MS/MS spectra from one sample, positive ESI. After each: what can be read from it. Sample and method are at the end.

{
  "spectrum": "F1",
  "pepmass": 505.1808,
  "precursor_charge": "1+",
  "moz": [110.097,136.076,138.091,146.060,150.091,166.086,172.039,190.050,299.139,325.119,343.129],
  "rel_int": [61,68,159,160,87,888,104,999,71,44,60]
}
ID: By mass alone: 150.091 C9H12NO+, 138.091 C8H12NO+, 136.076 C8H10NO+, 110.097 C7H12N+. Retention 123 s.

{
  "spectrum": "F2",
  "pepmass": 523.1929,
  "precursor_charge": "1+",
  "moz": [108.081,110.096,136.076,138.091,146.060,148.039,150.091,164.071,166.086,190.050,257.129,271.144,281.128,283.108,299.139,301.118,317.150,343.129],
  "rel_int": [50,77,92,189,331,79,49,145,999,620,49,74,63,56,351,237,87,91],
  "label": ["C7H10N+","C7H12N+","C8H10NO+","C8H12NO+","C9H8NO+","C8H6NO2+","C9H12NO+","C9H10NO2+","C9H12NO2+","C10H8NO3+","C15H17N2O2+","C16H19N2O2+","C17H17N2O2+","C16H15N2O3+","C17H19N2O3+","C16H17N2O4+","C17H21N2O4+","C18H19N2O5+"]
}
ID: Best ion formula, uncertain: C24H31N2O11+. Estimated probability 0.58. Retention 123 s.

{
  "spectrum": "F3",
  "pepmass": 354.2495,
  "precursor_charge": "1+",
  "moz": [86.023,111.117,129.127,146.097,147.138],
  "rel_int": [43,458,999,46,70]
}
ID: By mass alone: 147.138 C8H19O2+, 129.127 C8H17O+, 111.117 C8H15+. Candidate ion formulas, none certain: C16H36NO7+, score 0.42. Retention 124 s.

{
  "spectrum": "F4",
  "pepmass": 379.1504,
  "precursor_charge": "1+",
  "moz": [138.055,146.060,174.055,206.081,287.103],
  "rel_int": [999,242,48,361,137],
  "label": ["C7H8NO2+","C9H8NO+","C10H8NO2+","C11H12NO3+","C15H15N2O4+"]
}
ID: Best ion formula, uncertain: C18H23N2O7+. Estimated probability 0.58. Retention 125 s.

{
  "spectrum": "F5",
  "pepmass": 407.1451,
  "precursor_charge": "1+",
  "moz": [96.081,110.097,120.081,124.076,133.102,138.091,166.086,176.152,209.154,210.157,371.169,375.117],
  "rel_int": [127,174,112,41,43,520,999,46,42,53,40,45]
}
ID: Candidate ion formulas, none certain: C19H23N2O8+, score 0.75. If right, neutral C19H22N2O8, [M+H]+. Under C19H23N2O8+: assigned ions: 166.086 C9H12NO2+, 138.091 C8H12NO+, 133.102 C10H13+, 124.076 C7H10NO+, 120.081 C8H10N+, 110.097 C7H12N+, 96.081 C6H10N+. Retention 125 s.

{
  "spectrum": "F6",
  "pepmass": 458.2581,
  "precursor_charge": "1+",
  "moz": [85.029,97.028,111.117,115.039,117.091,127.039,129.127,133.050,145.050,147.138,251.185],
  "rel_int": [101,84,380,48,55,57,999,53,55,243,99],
  "label": ["C4H5O2+","C5H5O2+","C8H15+","C5H7O3+","C6H13O2+","C6H7O3+","C8H17O+","C5H9O4+","C6H9O4+","C8H19O2+","C12H27O5+"]
}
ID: Best ion formula, uncertain: C19H40NO11+. This scan alone may not settle the call. Estimated probability 0.60. Retention 126 s.
Structure candidates for C19H36O11 [M+NH4]+, most likely first: CCCCCCCOC1OC(CO)C(OC2OC(CO)C(O)C(O)C2O)C(O)C1O (0.17) | CCCCCCCOC1OC(COC2OC(CO)C(O)C(O)C2O)C(O)C(O)C1O (in silico) (0.03) | not listed (0.80)

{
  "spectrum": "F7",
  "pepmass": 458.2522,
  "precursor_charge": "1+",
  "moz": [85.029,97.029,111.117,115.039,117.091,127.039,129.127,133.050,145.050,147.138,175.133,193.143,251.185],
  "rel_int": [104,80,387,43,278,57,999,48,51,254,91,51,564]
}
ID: By mass alone: 147.138 C8H19O2+, 145.050 C6H9O4+, 129.127 C8H17O+, 127.039 C6H7O3+, 117.091 C6H13O2+, 111.117 C8H15+, 97.029 C5H5O2+, 85.029 C4H5O2+. Candidate ion formulas, none certain: C24H37NNaO6+, score 0.21. Retention 127 s.

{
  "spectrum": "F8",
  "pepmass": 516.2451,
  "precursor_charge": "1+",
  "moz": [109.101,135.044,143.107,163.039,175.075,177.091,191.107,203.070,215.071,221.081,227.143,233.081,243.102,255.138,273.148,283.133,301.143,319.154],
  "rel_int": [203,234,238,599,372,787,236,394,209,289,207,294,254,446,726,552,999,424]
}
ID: Candidate ion formulas, none certain: C24H38NO11+, score 0.81. If right, neutral C24H34O11, [M+NH4]+. Under C24H38NO11+: fragment formulas: 319.154 C18H23O5+, 283.133 C18H19O3+, 273.148 C17H21O3+, 255.138 C17H19O2+, 243.102 C15H15O3+, 233.081 C13H13O4+, 227.143 C16H19O+, 221.081 C12H13O4+, 215.071 C13H11O3+, 203.070 C12H11O3+, 191.107 C12H15O2+, 177.091 C11H13O2+, 175.075 C11H11O2+, 163.039 C9H7O3+, 143.107 C8H15O2+, 135.044 C8H7O2+, 109.101 C8H13+. Retention 128 s.

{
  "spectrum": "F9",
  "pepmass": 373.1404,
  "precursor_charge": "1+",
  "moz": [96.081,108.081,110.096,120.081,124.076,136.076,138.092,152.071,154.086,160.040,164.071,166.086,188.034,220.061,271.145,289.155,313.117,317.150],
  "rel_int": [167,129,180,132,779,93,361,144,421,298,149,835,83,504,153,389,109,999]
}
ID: Reads as metal adduct ion. Estimated probability 0.62. Retention 128 s.

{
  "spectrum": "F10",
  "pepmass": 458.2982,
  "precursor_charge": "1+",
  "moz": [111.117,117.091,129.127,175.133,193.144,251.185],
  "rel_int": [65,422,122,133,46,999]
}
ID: By mass alone: 129.127 C8H17O+, 117.091 C6H13O2+, 111.117 C8H15+. Retention 129 s.

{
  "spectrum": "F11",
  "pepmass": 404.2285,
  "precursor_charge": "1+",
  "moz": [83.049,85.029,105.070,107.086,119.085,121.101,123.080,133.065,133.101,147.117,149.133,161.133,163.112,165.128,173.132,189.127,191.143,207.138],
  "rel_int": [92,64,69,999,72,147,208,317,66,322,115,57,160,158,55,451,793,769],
  "label": ["C5H7O+","C4H5O2+","C8H9+","C8H11+","C9H11+","C9H13+","C8H11O+","C9H9O+","C10H13+","C11H15+","C11H17+","C12H17+","C11H15O+","C11H17O+","C13H17+","C13H17O+","C13H19O+","C13H19O2+"]
}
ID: Likely formula C19H30O8 ([M+NH4]+, ion C19H34NO8+). Estimated probability 0.81. Retention 129 s.

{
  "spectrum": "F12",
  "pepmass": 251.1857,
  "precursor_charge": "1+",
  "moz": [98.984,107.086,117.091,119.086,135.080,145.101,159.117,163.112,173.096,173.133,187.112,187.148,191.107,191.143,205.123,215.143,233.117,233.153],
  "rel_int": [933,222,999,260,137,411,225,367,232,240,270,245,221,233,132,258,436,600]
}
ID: Best ion formula, uncertain: C12H27O5+. This spectrum alone may not be enough to confirm it. Much of the strong signal is not assigned to this ion. Retention 130 s.

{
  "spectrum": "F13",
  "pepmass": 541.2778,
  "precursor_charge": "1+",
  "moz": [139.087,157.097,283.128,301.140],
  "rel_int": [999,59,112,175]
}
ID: By mass alone: 157.097 C7H13N2O2+, 139.087 C7H11N2O+. Candidate ion formulas, none certain: C27H37N6O6+, score 0.27; C26H41N2O10+, score 0.08. Retention 130 s.

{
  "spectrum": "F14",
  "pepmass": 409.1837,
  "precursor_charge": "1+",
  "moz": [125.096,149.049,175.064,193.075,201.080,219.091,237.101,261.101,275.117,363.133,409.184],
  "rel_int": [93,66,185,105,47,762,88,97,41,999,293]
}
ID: Best ion formula, uncertain: C19H30NaO8+. This ion alone may not settle the call. Much of the strong signal is not assigned to this ion. Retention 131 s.

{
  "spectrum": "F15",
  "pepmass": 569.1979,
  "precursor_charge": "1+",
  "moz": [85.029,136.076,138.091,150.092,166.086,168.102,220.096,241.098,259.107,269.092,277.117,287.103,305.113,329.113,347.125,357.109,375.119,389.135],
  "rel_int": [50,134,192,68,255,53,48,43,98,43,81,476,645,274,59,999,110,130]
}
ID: Neutral losses: C6H12O6 to 389.135. Candidate ion formulas, none certain: C25H33N2O13+, score 0.71. Under C25H33N2O13+: main product ions: 389.135 C19H21N2O7+, 375.119 C18H19N2O7+, 357.109 C18H17N2O6+, 347.125 C17H19N2O6+, 329.113 C17H17N2O5+, 305.113 C15H17N2O5+, 287.103 C15H15N2O4+, 269.092 C15H13N2O3+, 259.107 C14H15N2O3+, 241.098 C14H13N2O2+, 220.096 C12H14NO3+, 168.102 C9H14NO2+, 166.086 C9H12NO2+, 150.092 C9H12NO+, 138.091 C8H12NO+, 136.076 C8H10NO+, 85.029 C4H5O2+. Retention 131 s.

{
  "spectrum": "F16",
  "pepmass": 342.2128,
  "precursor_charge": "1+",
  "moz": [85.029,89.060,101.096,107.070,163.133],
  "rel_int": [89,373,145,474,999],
  "label": ["C4H5O2+","C4H9O2+","C6H13O+","C4H11O3+","C8H19O3+"]
}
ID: Likely CCCCOCCOCCOC1OC(CO)C(O)C(O)C1O or a close isomer (C14H28O8, [M+NH4]+). Likely class: Organooxygen compounds. Estimated probability 0.74. Retention 132 s.
Structure candidates for C14H28O8 [M+NH4]+, most likely first: CCCCOCCOCCOC1OC(CO)C(O)C(O)C1O (0.74) | not listed (0.26)

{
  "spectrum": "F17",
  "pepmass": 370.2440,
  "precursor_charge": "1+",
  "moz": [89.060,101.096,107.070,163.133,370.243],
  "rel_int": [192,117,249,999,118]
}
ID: Candidate ion formulas, none certain: C16H36NO8+, score 0.86. If right, neutral C16H32O8, [M+NH4]+. Under C16H36NO8+: assigned ions: 163.133 C8H19O3+, 107.070 C4H11O3+, 101.096 C6H13O+, 89.060 C4H9O2+. Retention 132 s.

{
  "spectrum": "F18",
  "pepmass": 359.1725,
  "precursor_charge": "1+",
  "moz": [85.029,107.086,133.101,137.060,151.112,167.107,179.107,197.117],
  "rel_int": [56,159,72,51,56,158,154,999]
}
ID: By mass alone: 151.112 C10H15O+, 133.101 C10H13+, 107.086 C8H11+, 85.029 C4H5O2+. Candidate ion formulas, none certain: C18H23N4O4+, score 0.13. Retention 132 s.

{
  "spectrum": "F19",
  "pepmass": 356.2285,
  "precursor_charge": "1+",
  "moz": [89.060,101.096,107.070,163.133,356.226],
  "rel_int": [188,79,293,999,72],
  "label": ["C4H9O2+","C6H13O+","C4H11O3+","C8H19O3+","C15H34NO8+ (precursor)"]
}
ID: Best ion formula, uncertain: C15H34NO8+. Estimated probability 0.70. Retention 133 s.

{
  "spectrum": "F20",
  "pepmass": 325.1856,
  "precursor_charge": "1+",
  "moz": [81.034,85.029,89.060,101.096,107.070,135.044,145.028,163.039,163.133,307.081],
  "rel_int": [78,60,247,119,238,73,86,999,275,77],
  "label": ["C5H5O+","C4H5O2+","C4H9O2+","C6H13O+","C4H11O3+","C8H7O2+","C9H5O2+","C9H7O3+","C8H19O3+",""]
}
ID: [M+H]+ of C14H28O8; a weak lead is CCCCOCCOCCOC1OC(CO)C(O)C(O)C1O or something close to it. Likely class: Organooxygen compounds. Estimated probability 0.66. Retention 133 s.
Structure candidates for C14H28O8 [M+H]+, most likely first: CCCCOCCOCCOC1OC(CO)C(O)C(O)C1O (0.66) | not listed (0.34)

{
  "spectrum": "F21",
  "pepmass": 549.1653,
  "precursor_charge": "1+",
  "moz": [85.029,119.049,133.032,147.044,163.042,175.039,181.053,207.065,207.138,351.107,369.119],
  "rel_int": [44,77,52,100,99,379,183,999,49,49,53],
  "label": ["C4H5O2+","C8H7O+","C5H9O2S+","C9H7O2+","C6H11O3S+","C10H7O3+","C6H13O4S+","C11H11O4+","C13H19O2+","C17H19O8+","C17H21O9+"]
}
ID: Best ion formula, uncertain: C23H33O13S+. Estimated probability 0.83. Retention 133 s.

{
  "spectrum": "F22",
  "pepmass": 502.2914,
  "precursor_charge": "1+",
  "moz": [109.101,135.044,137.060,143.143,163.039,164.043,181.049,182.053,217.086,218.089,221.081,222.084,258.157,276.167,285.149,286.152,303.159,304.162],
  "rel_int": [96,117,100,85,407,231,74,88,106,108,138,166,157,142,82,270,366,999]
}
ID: By mass alone: 143.143 C9H19O+, 109.101 C8H13+. Candidate ion formulas, none certain: C27H40N3O6+, score 0.38. Retention 134 s.

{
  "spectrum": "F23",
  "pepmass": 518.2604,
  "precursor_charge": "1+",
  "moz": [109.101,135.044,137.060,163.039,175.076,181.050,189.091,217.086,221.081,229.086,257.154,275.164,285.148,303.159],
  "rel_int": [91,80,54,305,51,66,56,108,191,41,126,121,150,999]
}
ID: Likely formula C24H36O11 ([M+NH4]+, ion C24H40NO11+). Much of the strong signal is not assigned to this ion. Retention 135 s.

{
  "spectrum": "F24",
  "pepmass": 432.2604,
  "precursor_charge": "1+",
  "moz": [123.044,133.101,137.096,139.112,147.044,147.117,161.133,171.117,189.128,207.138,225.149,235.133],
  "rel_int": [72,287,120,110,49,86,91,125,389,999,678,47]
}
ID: Candidate ion formulas, none certain: C21H38NO8+, score 0.51. If right, neutral C21H34O8, [M+NH4]+. Under C21H38NO8+: main product ions: 235.133 C14H19O3+, 225.149 C13H21O3+, 207.138 C13H19O2+, 189.128 C13H17O+, 171.117 C13H15+, 161.133 C12H17+, 147.117 C11H15+, 147.044 C9H7O2+, 139.112 C9H15O+, 137.096 C9H13O+, 133.101 C10H13+, 123.044 C7H7O2+. Retention 136 s.

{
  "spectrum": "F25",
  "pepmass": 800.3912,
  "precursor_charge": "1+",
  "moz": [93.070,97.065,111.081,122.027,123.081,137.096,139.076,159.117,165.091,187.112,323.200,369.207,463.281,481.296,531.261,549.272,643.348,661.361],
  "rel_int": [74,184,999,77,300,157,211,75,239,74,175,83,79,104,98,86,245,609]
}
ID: By mass alone: 159.117 C12H15+, 123.081 C8H11O+, 111.081 C7H11O+, 97.065 C6H9O+, 93.070 C7H9+. Retention 137 s.

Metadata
Organism or sample type: Cucumis melo
Acquired on: Q Exactive
Material: leaf 6
Treatment: Pseudomonas 1606 and 3610 together
Title: bacterized plants
Keywords: Bacterized plants
